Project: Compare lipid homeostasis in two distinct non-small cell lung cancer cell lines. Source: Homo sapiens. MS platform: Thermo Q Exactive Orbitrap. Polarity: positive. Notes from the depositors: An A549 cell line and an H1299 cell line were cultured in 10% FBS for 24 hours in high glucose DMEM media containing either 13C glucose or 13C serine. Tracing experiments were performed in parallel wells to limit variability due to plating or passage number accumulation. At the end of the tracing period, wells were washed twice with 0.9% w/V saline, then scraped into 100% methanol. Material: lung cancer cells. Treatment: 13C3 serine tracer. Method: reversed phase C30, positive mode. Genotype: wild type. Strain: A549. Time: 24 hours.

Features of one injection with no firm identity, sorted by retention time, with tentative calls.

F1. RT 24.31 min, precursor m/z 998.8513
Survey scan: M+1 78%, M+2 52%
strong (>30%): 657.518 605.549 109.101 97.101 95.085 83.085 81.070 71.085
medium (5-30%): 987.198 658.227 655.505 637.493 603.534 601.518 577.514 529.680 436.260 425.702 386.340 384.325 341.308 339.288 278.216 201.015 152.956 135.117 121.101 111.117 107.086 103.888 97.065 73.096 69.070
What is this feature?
Fragments with one fitting formula: 135.117 C10H15+, 109.101 C8H13+, 97.101 C7H13+, 95.085 C7H11+, 83.085 C6H11+, 81.070 C6H9+, 71.085 C5H11+, 69.070 C5H9+.

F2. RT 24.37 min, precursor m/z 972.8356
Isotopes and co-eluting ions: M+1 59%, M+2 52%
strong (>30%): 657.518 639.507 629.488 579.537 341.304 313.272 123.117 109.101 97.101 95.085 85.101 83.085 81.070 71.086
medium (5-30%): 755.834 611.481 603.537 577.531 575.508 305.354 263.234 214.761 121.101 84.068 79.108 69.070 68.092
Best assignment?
Fragments with one fitting formula: 123.117 C9H15+, 109.101 C8H13+, 97.101 C7H13+, 95.085 C7H11+, 85.101 C6H13+, 83.085 C6H11+, 81.070 C6H9+, 71.086 C5H11+.

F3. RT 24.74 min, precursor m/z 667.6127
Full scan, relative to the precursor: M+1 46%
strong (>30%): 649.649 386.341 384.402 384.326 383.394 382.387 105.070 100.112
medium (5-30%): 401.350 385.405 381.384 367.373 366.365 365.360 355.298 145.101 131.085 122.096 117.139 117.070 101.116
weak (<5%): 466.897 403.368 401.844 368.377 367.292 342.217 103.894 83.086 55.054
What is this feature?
Tentative formulas, best first: C44H79N2O2+ 0.64. Under C44H79N2O2+: main product ions: 386.341 C26H44NO+, 105.070 C8H9+.

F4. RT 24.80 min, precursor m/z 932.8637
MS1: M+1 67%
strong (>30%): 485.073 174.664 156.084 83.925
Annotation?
Ion formula probably C59H114NO6+. Some main peaks are unassigned, so the spectrum may be mixed.

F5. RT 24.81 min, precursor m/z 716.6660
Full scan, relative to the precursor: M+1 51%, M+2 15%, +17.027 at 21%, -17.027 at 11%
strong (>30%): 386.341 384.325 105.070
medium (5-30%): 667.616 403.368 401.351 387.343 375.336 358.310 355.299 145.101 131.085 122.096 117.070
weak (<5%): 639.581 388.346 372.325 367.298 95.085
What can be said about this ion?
Fragments with one fitting formula: 145.101 C11H13+, 131.085 C10H11+, 122.096 C8H12N+, 117.070 C9H9+, 105.070 C8H9+. Tentative formulas, best first: C45H86N3O3+ 0.24.

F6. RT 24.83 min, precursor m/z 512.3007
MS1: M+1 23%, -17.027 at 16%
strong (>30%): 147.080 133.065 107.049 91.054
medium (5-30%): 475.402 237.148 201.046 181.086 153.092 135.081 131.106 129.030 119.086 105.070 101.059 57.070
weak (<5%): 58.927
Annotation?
Peaks explained: 237.148 C14H21O3+, 181.086 C10H13O3+, 147.080 C10H11O+, 133.065 C9H9O+, 107.049 C7H7O+, 91.054 C7H7+. Ion formula probably C30H42NO6+. (p = 0.66)

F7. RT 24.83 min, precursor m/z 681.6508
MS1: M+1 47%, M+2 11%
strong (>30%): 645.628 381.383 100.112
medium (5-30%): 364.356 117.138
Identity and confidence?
Precursor loses 2 H2O to 645.628. Fragments: 645.628 C42H81N2O2+, 381.383 C24H49N2O+, 364.356 C24H46NO+, 100.112 C6H14N+. Tentatively CCCCCCC(O)CCCCCCCCCCC(=O)NCCCCCCNC(=O)CCCCCCCCCCC(O)CCCCCC or a related isomer (C42H84N2O4, [M+H]+). Likely class: Fatty Acyls. (p = 0.51).
Ranked candidates for C42H84N2O4 [M+H]+: 51% CCCCCCC(O)CCCCCCCCCCC(=O)NCCCCCCNC(=O)CCCCCCCCCCC(O)CCCCCC; 49% something else

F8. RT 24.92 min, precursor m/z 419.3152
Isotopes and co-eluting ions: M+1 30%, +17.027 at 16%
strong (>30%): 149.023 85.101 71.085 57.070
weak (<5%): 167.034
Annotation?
Tentative formulas, best first: C26H43O4+ 0.84. If right, neutral C26H42O4, [M+H]+. Under C26H43O4+: peaks explained: 149.023 C8H5O3+, 85.101 C6H13+, 71.085 C5H11+, 57.070 C4H9+. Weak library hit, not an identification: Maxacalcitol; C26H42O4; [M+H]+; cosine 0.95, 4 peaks.
